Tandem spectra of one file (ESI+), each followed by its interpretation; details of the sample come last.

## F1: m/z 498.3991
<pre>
57.070/18.6 [C4H9+]
71.086/14.1 [C5H11+]
73.065/3.3
85.101/12.1 [C6H13+]
87.044/3.1
89.060/100.0 [C4H9O2+]
90.977/10.5
97.102/2.6
133.086/47.5 [C6H13O3+]
170.086/2.4
177.112/14.7 [C8H17O4+]
179.842/2.6
327.200/9.2 [C14H31O8+]
340.092/2.3
</pre>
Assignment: Tentatively CCCCCCCCCCCOCCOCCOCCOCCOCCOCCOCCO or a related isomer (C25H52O8, [M+NH4]+). Class: Organooxygen compounds. (p = 0.69). Observed at 6.6 min.
Possible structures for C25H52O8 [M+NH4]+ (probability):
CCCCCCCCCCCOCCOCCOCCOCCOCCOCCOCCO, p=69%
something else, p=31%

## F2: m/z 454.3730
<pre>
57.070/23.3 [C4H9+]
59.050/19.4 [C3H7O+]
71.086/10.8 [C5H11+]
85.101/13.4 [C6H13+]
89.060/100.0 [C4H9O2+]
95.085/4.6 [C7H11+]
117.091/4.9 [C6H13O2+]
121.101/3.1
133.086/42.3 [C6H13O3+]
162.022/5.4
177.112/22.2 [C8H17O4+]
189.164/3.2
283.175/17.0 [C12H27O7+]
437.345/5.2
</pre>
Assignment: Tentatively CCCCCCCCCCCOCCOCCOCCOCCOCCOCCO or a related isomer (C23H48O7, [M+NH4]+). Class: Organooxygen compounds. (p = 0.66). Observed at 6.6 min.
Possible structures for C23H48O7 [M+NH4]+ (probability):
CCCCCCCCCCCOCCOCCOCCOCCOCCOCCO, p=66%
something else, p=34%

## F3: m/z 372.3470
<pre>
57.070/15.1 [C4H9+]
69.070/15.1 [C5H9+]
81.070/16.6 [C6H9+]
83.086/16.5 [C6H11+]
90.977/49.2
95.086/17.5 [C7H11+]
97.101/15.7 [C7H13+]
107.086/6.6 [C8H11+]
119.086/6.5 [C9H11+]
135.117/15.8 [C10H15+]
147.117/6.5 [C11H15+]
283.263/100.0 [C18H35O2+]
284.267/8.5
372.348/23.1 [C22H46NO3+ precursor]
</pre>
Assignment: Ion formula C22H46NO3+; adduct and structure open. A better scan would help confirm this. (p = 0.96). Observed at 6.6 min.
Possible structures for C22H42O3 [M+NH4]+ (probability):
6-heptadecyl-4-hydroxyoxan-2-one, CCCCCCCCCCCCCCCCCC1CC(O)CC(=O)O1, p=9%
something else, p=91%

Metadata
Species: Mus musculus
Acquired on: Q Exactive
Preparation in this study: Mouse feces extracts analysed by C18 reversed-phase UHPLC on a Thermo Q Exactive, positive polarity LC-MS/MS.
Material: feces
Medium: normal chow diet
Genotype: wild type
Title: SEED - Fpr1
Accession: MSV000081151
